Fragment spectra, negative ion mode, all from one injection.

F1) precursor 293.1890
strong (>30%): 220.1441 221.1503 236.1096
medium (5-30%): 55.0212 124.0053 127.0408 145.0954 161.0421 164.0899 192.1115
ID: No confident formula. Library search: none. Elutes at 309 s.

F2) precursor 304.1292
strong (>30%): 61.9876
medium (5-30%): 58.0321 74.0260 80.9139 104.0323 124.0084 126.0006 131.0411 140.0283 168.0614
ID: Small ions: 74.0260 C2H4NO2-. No confident formula. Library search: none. Elutes at 314 s.

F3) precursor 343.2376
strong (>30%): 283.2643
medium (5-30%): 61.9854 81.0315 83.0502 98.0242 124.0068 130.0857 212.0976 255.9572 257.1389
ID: No confident formula. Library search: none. Elutes at 311 s.

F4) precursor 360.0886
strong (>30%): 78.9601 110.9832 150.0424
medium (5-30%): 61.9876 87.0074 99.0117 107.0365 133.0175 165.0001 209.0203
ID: No confident formula. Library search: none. Elutes at 319 s.

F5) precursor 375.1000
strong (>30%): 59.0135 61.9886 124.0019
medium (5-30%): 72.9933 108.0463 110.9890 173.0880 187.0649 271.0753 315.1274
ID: Small ions: 72.9933 C2HO3-, 59.0135 C2H3O2-. No confident formula. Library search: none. Elutes at 318 s.

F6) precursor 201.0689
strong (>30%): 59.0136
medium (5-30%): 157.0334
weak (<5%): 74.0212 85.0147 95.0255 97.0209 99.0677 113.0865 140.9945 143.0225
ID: Small ions: 59.0136 C2H3O2-. Tentative formulas, best first: C8H13N2O2S- (score 0.32, explains 50%). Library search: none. Elutes at 311 s.

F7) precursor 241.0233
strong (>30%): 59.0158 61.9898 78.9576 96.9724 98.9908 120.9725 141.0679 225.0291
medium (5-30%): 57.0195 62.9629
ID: Small ions: 59.0158 C2H3O2-. No confident formula. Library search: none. Elutes at 315 s.

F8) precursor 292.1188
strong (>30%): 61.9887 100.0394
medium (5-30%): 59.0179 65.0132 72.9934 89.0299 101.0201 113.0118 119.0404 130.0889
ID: Small ions: 72.9934 C2HO3-. No confident formula. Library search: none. Elutes at 316 s.

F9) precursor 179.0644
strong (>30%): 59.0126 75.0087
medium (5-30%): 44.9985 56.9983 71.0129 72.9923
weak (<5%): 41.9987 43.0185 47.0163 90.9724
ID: Small ions: 71.0129 C3H3O2-. No confident formula. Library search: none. Elutes at 312 s.

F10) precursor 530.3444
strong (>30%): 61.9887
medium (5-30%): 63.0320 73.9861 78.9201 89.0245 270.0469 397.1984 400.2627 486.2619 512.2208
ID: Small ions: 89.0245 C3H5O3-. Tentative formulas, best first: C31H48NO6- (score 0.12, explains 50%). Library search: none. Elutes at 318 s.

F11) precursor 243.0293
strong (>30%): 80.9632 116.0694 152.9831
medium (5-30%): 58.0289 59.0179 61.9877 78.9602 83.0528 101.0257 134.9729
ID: Small ions: 58.0289 C2H4NO-. No confident formula. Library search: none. The spectrum may be mixed. Elutes at 309 s.

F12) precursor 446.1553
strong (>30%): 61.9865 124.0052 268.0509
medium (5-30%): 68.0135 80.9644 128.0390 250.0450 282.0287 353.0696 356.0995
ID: Small ions: 68.0135 C3H2NO-. No confident formula. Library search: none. Elutes at 315 s.

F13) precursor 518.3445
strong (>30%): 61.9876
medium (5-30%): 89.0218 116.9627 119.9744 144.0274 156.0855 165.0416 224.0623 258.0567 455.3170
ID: Tentative formulas, best first: C30H48NO6- (score 0.17, explains 35%). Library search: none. Elutes at 318 s.

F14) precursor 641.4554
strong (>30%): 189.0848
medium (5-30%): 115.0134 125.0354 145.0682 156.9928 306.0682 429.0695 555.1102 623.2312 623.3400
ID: Tentative formulas, best first: C36H66O7P- (score 0.09, explains 33%). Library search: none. Elutes at 309 s.

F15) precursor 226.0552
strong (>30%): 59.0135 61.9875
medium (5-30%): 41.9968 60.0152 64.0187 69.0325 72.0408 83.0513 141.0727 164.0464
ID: Tentative formulas, best first: C6H12NO8- (score 0.50, explains 50%). Under C6H12NO8-: fragment formulas: 83.0513 C5H7O-, 64.0187 C4H2N-, 59.0135 C2H3O2-. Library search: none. The spectrum may be mixed. Elutes at 317 s.

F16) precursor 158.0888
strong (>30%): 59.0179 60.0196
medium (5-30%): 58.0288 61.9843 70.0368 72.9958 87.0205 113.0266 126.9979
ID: No confident formula. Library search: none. Elutes at 308 s.

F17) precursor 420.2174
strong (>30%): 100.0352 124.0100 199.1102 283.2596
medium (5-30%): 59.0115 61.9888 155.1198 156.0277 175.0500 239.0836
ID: No confident formula. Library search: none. Elutes at 312 s.

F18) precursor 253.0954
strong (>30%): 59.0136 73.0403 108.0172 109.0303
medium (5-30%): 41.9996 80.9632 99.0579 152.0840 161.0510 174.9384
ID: Small ions: 99.0579 C4H7N2O-, 73.0403 C2H5N2O-, 59.0136 C2H3O2-. No confident formula. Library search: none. Elutes at 314 s.

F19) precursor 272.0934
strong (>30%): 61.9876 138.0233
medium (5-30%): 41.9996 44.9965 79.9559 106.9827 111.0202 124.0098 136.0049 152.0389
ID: Tentative formulas, best first: C12H18NO4S- (score 0.29, explains 74%). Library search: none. Elutes at 308 s.

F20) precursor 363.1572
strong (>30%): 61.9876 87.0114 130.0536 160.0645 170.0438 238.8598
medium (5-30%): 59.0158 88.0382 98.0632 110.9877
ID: Small ions: 98.0632 C5H8NO-, 59.0158 C2H3O2-. No confident formula. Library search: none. Elutes at 314 s.

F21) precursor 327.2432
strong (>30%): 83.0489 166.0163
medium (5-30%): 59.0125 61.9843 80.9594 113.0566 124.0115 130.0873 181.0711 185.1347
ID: No confident formula. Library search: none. Elutes at 314 s.

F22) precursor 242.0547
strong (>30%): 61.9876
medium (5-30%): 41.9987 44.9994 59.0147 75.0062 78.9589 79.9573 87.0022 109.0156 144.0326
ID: Small ions: 59.0147 C2H3O2-. No confident formula. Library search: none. Elutes at 314 s.

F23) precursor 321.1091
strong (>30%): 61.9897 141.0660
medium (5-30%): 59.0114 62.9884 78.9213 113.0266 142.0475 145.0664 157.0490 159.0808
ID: Small ions: 113.0266 C5H5O3-. No confident formula. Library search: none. Elutes at 317 s.

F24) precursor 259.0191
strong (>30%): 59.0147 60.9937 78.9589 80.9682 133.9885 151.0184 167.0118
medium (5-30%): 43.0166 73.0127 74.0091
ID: Losses from the precursor: C6H12O6 to 78.9589. Small ions: 59.0147 C2H3O2-. No confident formula. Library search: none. Elutes at 315 s.

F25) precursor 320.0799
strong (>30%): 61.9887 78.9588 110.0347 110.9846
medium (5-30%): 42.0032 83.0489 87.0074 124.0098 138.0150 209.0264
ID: No confident formula. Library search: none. Elutes at 308 s.

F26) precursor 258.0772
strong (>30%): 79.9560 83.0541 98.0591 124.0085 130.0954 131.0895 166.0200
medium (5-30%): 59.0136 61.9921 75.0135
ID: Small ions: 59.0136 C2H3O2-. No confident formula. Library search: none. Elutes at 313 s.

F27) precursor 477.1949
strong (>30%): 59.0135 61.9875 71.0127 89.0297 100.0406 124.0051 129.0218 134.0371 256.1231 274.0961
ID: Ion formula probably C21H33O12-. This spectrum alone may not be enough to confirm it. Much of the strong signal is not assigned to this ion. Elutes at 318 s.

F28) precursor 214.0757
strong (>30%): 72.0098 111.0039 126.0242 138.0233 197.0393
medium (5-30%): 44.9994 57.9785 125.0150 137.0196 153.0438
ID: No confident formula. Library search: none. Elutes at 319 s.

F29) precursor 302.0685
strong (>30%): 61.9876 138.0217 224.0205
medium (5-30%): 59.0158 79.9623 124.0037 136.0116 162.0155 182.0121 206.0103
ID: Small ions: 59.0158 C2H3O2-. No confident formula. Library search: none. Elutes at 311 s.

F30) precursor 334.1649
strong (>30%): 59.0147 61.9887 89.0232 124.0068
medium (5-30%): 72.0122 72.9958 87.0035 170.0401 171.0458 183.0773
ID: Ion formula probably C18H24NO5-. Much of the strong signal is not assigned to this ion. Elutes at 315 s.

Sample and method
Sample origin: Haliotis discus hannai
Acquired on: ABI Sciex 5600 TripleTOF
Preparation in this study: Hepatopancreas of three pooled abalones ground in liquid nitrogen, extracted with methanol:acetonitrile:water 2:2:1, dried and reconstituted; HILIC UHPLC (BEH Amide) on TripleTOF 6600, positive and negative mode.
Run details: treatment: 31 °C acute heat for 3 hours; method: negative ion mode, HILIC; acclimation: 30 °C for 62 days; material: hepatopancreas; heat exposure: group H exposure to 31°C for 3hours
Dataset: Metabolomics Adaptation of Juvenile Pacific Abalone Haliotis discus hannai to Heat Stress
Repository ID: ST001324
